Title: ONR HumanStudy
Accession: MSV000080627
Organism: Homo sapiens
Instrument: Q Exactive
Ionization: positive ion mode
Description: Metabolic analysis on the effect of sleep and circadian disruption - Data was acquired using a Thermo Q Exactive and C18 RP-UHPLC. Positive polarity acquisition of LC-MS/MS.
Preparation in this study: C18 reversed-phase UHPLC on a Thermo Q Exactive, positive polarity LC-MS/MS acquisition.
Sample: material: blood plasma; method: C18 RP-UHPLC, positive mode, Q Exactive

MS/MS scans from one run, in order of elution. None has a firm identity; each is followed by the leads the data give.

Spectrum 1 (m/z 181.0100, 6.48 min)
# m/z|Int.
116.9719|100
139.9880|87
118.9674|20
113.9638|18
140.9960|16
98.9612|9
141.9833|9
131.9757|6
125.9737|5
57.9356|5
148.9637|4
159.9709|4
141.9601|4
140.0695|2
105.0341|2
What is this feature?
Reads as inorganic or metal-containing ion. A better scan would help confirm this.

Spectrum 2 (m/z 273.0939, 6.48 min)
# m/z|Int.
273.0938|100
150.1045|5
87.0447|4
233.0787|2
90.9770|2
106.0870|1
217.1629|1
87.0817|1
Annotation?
Ion formula probably C10H18NaO7+. This ion alone may not settle the call.

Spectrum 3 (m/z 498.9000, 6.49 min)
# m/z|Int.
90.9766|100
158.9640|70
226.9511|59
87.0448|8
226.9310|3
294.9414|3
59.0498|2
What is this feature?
Likely salt cluster ion: C7H3O10F6Na6+.

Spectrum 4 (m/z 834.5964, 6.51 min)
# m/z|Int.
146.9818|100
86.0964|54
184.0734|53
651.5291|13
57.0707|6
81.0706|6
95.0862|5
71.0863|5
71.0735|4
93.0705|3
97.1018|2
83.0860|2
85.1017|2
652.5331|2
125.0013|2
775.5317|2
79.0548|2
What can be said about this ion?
C46H86NNaO8P+; most likely C46H86NO8P as [M+Na]+. No structure assigned. Class: Glycerophospholipids.

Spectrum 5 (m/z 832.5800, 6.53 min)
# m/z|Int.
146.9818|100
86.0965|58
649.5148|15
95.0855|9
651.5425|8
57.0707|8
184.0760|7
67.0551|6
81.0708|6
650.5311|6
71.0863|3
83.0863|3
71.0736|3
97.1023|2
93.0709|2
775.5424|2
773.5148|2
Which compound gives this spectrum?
Peaks explained: 184.0760 C12H10NO+, 146.9818 C2H5NaO4P+, 95.0855 C7H11+, 86.0965 C5H12N+, 67.0551 C5H7+, 57.0707 C4H9+. C46H84NNaO8P+; most likely C46H84NO8P as [M+Na]+. No structure assigned. Class: Glycerophospholipids.

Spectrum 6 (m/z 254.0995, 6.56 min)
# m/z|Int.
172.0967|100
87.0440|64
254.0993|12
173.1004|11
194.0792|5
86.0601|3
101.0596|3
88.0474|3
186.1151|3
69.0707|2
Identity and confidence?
Assigned ions: 194.0792 C8H13NNaO3+, 172.0967 C8H14NO3+, 87.0440 C4H7O2+. Tentatively 2-[acetyl(2-acetyloxyethyl)amino]ethyl acetate, CC(=O)OCCN(CCOC(C)=O)C(C)=O (C10H17NO5, [M+Na]+). Class: Carboxylic acids and derivatives.
Ranked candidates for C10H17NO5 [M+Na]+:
2-[acetyl(2-acetyloxyethyl)amino]ethyl acetate, CC(=O)OCCN(CCOC(C)=O)C(C)=O 65%
other 35%

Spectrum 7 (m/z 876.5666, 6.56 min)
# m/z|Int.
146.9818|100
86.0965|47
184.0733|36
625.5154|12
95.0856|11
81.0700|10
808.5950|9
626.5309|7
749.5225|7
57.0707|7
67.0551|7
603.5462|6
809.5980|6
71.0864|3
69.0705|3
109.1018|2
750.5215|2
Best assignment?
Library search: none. No formula scored well. Small ions: 95.0856 C7H11+, 86.0965 C5H12N+, 81.0700 C6H9+.

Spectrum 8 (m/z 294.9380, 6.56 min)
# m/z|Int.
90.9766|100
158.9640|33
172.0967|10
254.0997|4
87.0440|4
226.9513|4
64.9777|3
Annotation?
Reads as inorganic or metal-containing ion.
